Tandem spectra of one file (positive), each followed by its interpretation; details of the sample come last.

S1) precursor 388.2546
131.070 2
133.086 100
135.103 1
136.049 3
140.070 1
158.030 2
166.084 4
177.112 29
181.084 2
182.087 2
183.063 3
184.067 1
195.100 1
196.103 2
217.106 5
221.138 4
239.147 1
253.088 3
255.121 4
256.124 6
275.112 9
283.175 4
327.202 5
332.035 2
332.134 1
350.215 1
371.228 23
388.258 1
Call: [M+NH4]+ of C16H34O9, probably Octaethylene glycol, OCCOCCOCCOCCOCCOCCOCCOCCO. RT = 2.5 min.
Annotated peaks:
m/z 133.086 C6H13O3+ from *CCOCCOCCO
m/z 177.112 C8H17O4+ from *CCOCCOCCOCCO
m/z 283.175 C12H27O7+ from *OCCOCCOCCOCCOCCOCCO
m/z 327.202 C14H31O8+ from *OCCOCCOCCOCCOCCOCCOCCO
m/z 371.228 C16H35O9+ (loss of NH3)
m/z 388.258 C16H38NO9+ precursor
Ranked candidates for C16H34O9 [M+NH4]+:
Octaethylene glycol, OCCOCCOCCOCCOCCOCCOCCOCCO, p=0.89
something else, p=0.11

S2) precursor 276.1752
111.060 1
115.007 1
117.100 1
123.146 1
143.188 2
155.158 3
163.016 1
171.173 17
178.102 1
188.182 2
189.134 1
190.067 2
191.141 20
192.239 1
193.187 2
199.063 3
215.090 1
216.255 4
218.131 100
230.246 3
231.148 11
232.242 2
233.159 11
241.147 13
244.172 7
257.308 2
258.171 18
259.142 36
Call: The ion is C20H22N+. Another ion of the same compound would help confirm this. Much of the strong signal is not assigned to this ion. RT = 3.2 min

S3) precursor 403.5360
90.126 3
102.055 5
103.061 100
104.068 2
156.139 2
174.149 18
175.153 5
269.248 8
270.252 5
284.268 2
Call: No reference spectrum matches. No confident formula. By mass alone: 174.149 C9H20NO2+, 102.055 C4H8NO2+. RT = 10.3 min

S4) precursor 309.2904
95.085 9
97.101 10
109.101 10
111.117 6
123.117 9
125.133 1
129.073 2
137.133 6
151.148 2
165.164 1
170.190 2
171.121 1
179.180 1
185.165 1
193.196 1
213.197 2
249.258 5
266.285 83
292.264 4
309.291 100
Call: Tentatively [(9Z,12Z)-octadeca-9,12-dienyl]urea, CCCCCC=CCC=CCCCCCCCCNC(N)=O or a related isomer (C19H36N2O, [M+H]+). RT = 10.0 min.
Annotated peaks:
m/z 95.085 C7H11+
m/z 97.101 C7H13+
m/z 109.101 C8H13+
m/z 111.117 C8H15+
m/z 123.117 C9H15+
m/z 137.133 C10H17+
m/z 249.258 C18H33+ (loss of CH4N2O)
m/z 266.285 C18H36N+ (loss of HNCO)
m/z 292.264 C19H34NO+ (loss of NH3)
m/z 309.291 C19H37N2O+ precursor
Ranked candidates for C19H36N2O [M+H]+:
[(9Z,12Z)-octadeca-9,12-dienyl]urea, CCCCCC=CCC=CCCCCCCCCNC(N)=O, p=0.52
something else, p=0.48

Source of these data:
Organism or sample type: Homo sapiens
MS platform: LTQ Velos ETD
Study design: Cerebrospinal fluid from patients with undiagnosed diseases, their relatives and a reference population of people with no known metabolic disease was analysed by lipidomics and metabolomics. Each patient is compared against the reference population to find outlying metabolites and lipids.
Sample: method: LC-MS/MS lipidomics, positive mode; material: cerebrospinal fluid; clinical group: reference population, no known metabolic disease
Title: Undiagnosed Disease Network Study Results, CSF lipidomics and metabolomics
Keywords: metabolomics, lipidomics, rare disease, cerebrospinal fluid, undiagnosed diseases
